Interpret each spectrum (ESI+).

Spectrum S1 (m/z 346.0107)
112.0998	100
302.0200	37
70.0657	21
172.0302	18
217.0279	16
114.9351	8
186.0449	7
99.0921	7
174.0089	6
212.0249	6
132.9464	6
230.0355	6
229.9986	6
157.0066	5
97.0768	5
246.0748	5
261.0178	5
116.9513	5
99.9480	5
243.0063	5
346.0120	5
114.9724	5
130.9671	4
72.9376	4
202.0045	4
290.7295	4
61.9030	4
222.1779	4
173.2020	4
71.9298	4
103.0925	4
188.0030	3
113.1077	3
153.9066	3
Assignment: Mass differences fit CO2 to 302.0200. Fragments with one fitting formula: 99.0921 C5H11N2+, 97.0768 C5H9N2+, 70.0657 C4H8N+. Observed at 3.2 min.

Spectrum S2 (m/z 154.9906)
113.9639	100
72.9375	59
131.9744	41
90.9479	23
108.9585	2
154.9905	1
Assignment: Reads as inorganic or metal-containing ion. Estimated probability 0.80. Observed at 3.4 min.

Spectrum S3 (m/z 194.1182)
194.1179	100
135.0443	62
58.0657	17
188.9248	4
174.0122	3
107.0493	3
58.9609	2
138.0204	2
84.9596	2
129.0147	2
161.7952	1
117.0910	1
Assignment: Peaks explained: 135.0443 C8H7O2+, 58.0657 C3H8N+. Likely formula C11H16NO2 ([M]+, ion C11H16NO2+). Estimated probability 0.78. Observed at 2.6 min.
Candidates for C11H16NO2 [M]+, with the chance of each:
(4-carboxyphenyl)methyl-trimethylazanium, C[N+](C)(C)Cc1ccc(C(=O)O)cc1 (0.48)
(3-carboxyphenyl)methyl-trimethylazanium, C[N+](C)(C)Cc1cccc(C(=O)O)c1 (0.03)
none of these (0.49)

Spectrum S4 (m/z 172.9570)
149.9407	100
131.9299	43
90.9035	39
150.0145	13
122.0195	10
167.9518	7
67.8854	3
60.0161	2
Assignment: Reads as inorganic or metal-containing ion. Estimated probability 0.80. Observed at 2.6 min.

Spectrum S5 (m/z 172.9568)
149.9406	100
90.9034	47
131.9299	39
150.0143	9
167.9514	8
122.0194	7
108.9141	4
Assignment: Reads as inorganic or metal-containing ion. Estimated probability 0.80. Observed at 3.7 min.

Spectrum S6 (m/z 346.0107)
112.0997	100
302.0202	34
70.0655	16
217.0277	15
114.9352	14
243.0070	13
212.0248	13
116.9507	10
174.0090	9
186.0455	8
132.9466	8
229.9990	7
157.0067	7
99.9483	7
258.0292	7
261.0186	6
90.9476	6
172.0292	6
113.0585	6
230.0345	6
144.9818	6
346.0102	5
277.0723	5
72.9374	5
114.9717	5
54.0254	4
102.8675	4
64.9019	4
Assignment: Mass differences fit CO2 to 302.0202. Fragments with one fitting formula: 70.0655 C4H8N+. Observed at 2.7 min.

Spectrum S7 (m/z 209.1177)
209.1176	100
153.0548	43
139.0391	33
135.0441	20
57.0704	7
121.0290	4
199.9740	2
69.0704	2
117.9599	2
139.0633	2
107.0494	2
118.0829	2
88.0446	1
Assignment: Fragments: 153.0548 C8H9O3+, 139.0391 C7H7O3+, 135.0441 C8H7O2+. Likely formula C12H16O3 ([M+H]+, ion C12H17O3+). Estimated probability 0.85. Observed at 3.9 min.

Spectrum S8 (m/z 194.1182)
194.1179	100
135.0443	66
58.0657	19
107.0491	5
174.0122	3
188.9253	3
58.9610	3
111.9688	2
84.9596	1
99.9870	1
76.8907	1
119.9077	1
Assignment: Assigned ions: 135.0443 C8H7O2+, 107.0491 C7H7O+, 58.0657 C3H8N+. [M]+ of C11H16NO2; best candidate, uncertain: (4-carboxyphenyl)methyl-trimethylazanium, C[N+](C)(C)Cc1ccc(C(=O)O)cc1. Estimated probability 0.57. Observed at 3.3 min.
Candidates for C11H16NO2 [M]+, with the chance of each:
(4-carboxyphenyl)methyl-trimethylazanium, C[N+](C)(C)Cc1ccc(C(=O)O)cc1 (0.57)
(3-carboxyphenyl)methyl-trimethylazanium, C[N+](C)(C)Cc1cccc(C(=O)O)c1 (0.06)
none of these (0.37)

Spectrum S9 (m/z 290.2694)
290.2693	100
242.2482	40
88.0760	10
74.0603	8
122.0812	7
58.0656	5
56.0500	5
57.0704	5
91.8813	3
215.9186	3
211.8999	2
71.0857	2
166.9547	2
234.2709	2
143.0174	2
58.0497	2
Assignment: Assigned ions: 242.2482 C15H32NO+, 122.0812 C4H12NO3+, 88.0760 C4H10NO+, 74.0603 C3H8NO+, 58.0656 C3H8N+, 56.0500 C3H6N+. Likely formula C16H35NO3 ([M+H]+, ion C16H36NO3+). Estimated probability 0.87. Observed at 3.7 min.
Candidates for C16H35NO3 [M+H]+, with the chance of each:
N,N-bis(2-hydroxyethyl)dodecan-1-amine oxide, CCCCCCCCCCCC[N+]([O-])(CCO)CCO (0.49)
none of these (0.51)

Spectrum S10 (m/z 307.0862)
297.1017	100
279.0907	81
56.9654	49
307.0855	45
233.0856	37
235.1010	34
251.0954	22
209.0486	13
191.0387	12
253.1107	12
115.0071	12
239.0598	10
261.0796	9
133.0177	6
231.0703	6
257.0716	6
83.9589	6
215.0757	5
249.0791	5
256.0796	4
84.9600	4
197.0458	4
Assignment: Reads as calcium adduct ion (CaC14H19O5+). Estimated probability 0.90. Observed at 2.4 min.

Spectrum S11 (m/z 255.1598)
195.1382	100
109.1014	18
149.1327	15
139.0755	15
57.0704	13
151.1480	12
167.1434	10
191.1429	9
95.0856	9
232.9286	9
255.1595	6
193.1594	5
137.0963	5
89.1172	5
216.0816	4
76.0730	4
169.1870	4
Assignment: Assigned ions: 195.1382 C12H19O2+, 109.1014 C8H13+. Likely formula C14H22O4 ([M+H]+, ion C14H23O4+). Estimated probability 0.89. Observed at 3.4 min.

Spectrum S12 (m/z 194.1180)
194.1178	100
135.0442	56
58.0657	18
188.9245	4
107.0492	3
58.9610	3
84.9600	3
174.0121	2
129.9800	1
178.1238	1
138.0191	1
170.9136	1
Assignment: [M]+ of C11H16NO2; best candidate, uncertain: (4-carboxyphenyl)methyl-trimethylazanium, C[N+](C)(C)Cc1ccc(C(=O)O)cc1. Estimated probability 0.57. Observed at 3.8 min.
Candidates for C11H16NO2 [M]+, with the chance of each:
(4-carboxyphenyl)methyl-trimethylazanium, C[N+](C)(C)Cc1ccc(C(=O)O)cc1 (0.57)
(3-carboxyphenyl)methyl-trimethylazanium, C[N+](C)(C)Cc1cccc(C(=O)O)c1 (0.06)
none of these (0.37)

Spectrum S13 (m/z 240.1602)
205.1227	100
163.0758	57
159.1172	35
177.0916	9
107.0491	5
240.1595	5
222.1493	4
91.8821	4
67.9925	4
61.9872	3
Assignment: Fragments: 205.1227 C13H17O2+, 177.0916 C11H13O2+, 163.0758 C10H11O2+, 159.1172 C12H15+. Likely 2-Hydroxyibuprofen, CC(C(=O)O)c1ccc(CC(C)(C)O)cc1 (C13H18O3, [M+NH4]+). Estimated probability 0.81. Observed at 2.4 min.
Candidates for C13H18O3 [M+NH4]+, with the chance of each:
2-Hydroxyibuprofen, CC(C(=O)O)c1ccc(CC(C)(C)O)cc1 (0.81)
none of these (0.19)

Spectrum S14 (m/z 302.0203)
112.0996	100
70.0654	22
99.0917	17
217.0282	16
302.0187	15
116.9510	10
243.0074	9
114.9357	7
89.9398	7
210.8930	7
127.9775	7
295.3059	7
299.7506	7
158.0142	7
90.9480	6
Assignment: Fragments with one fitting formula: 99.0917 C5H11N2+, 70.0654 C4H8N+. Observed at 4.1 min.

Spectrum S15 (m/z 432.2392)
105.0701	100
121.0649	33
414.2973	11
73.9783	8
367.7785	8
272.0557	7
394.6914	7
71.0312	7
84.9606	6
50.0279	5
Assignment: Main product ions: 121.0649 C8H9O+, 105.0701 C8H9+. Tentative composition C24H34NO6+. Estimated probability 0.83. Observed at 3.8 min.

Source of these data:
Species: Homo sapiens
Acquired on: Q Exactive
Study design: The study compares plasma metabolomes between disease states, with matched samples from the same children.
Run details: method: C18 reverse phase, positive mode, Q Exactive; clinical group: Kawasaki disease, acute illness; extract: methanol-water 4:1; material: blood plasma
Project: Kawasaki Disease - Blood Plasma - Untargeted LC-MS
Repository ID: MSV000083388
